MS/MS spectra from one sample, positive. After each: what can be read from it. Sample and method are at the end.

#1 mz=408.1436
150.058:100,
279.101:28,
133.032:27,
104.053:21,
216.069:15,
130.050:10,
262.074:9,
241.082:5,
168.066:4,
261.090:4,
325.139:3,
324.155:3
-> [M+H]+ of C15H25N3O8S; best candidate, uncertain: gamma-Glutamyl-gamma-glutamyl-methionine, CSCCC(NC(=O)CCC(NC(=O)CCC(N)C(=O)O)C(=O)O)C(=O)O. Confidence 0.51. Eluted at 0.6 min.
Structure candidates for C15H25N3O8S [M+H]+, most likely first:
  gamma-Glutamyl-gamma-glutamyl-methionine, CSCCC(NC(=O)CCC(NC(=O)CCC(N)C(=O)O)C(=O)O)C(=O)O, p=51%
  none of these, p=49%
Peak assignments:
  279.101 C10H19N2O5S+
  262.074 C10H16NO5S+
  241.082 C10H13N2O5+
  216.069 C9H14NO3S+
  150.058 C5H12NO2S+
  133.032 C5H9O2S+
  130.050 C5H8NO3+
  104.053 C4H10NS+

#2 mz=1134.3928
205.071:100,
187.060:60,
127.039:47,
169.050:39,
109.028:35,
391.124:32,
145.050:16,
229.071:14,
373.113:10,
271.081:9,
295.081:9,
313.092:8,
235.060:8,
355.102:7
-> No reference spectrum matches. No confident formula. Small ions: 109.028 C6H5O2+. Eluted at 2.2 min.

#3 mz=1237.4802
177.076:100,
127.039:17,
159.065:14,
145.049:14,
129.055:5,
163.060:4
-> C54H74N10NaO22+; most likely C27H37N5O11 as [2M+Na]+. No structure assigned. This ion alone may not settle the call. Confidence 0.74. Eluted at 2.5 min.
Peak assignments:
  177.076 C7H13O5+
  159.065 C7H11O4+
  145.049 C6H9O4+
  129.055 C6H9O3+
  127.039 C6H7O3+

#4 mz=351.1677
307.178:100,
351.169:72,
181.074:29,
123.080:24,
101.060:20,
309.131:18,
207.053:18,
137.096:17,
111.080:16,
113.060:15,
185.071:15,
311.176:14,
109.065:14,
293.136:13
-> C19H24N2NaO3+; most likely C19H24N2O3 as [M+Na]+. No structure assigned. Confidence 0.90. Eluted at 5.8 min.
Peak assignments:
  351.169 precursor
  311.176 C19H23N2O2+ (loss of HNaO)
  307.178 C18H24N2NaO+ (loss of CO2)
  207.053 C11H8N2NaO+
  185.071 C11H9N2O+
  181.074 C10H10N2Na+
  137.096 C9H13O+
  123.080 C8H11O+
  113.060 C6H9O2+
  111.080 C7H11O+
  109.065 C7H9O+
  101.060 C5H9O2+

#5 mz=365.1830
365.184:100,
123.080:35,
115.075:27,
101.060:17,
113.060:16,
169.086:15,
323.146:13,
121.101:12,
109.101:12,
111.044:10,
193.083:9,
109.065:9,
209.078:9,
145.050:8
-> C20H26N2NaO3+; most likely C20H26N2O3 as [M+Na]+. No structure assigned. This ion alone may not settle the call. Confidence 0.89. Eluted at 6.7 min.
Peak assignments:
  365.184 precursor
  193.083 C9H14NaO3+
  169.086 C9H13O3+
  145.050 C7H8NNaO+•
  123.080 C8H11O+
  121.101 C9H13+
  115.075 C6H11O2+
  113.060 C6H9O2+
  111.044 C6H7O2+
  109.101 C8H13+
  109.065 C7H9O+
  101.060 C5H9O2+

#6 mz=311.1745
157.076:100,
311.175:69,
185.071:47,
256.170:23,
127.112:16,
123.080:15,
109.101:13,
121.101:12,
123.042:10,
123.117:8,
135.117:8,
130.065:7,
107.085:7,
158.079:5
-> Tentative composition C19H23N2O2+. This ion alone may not settle the call. Confidence 0.70. Eluted at 6.8 min.
Peak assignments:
  311.175 precursor
  256.170 C17H22NO+ (loss of C2HNO)
  185.071 C11H9N2O+
  157.076 C10H9N2+
  135.117 C10H15+
  130.065 C9H8N+
  127.112 C8H15O+
  123.117 C9H15+
  123.080 C8H11O+
  121.101 C9H13+
  109.101 C8H13+
  107.085 C8H11+

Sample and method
Source: Streptomyces sp.
Acquired on: Q Exactive
Study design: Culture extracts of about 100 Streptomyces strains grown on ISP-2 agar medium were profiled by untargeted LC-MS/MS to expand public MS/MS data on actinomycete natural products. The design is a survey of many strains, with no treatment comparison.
Material: culture extract
Medium: ISP-2 agar
Time: 14 days
Extract: methanol
Method: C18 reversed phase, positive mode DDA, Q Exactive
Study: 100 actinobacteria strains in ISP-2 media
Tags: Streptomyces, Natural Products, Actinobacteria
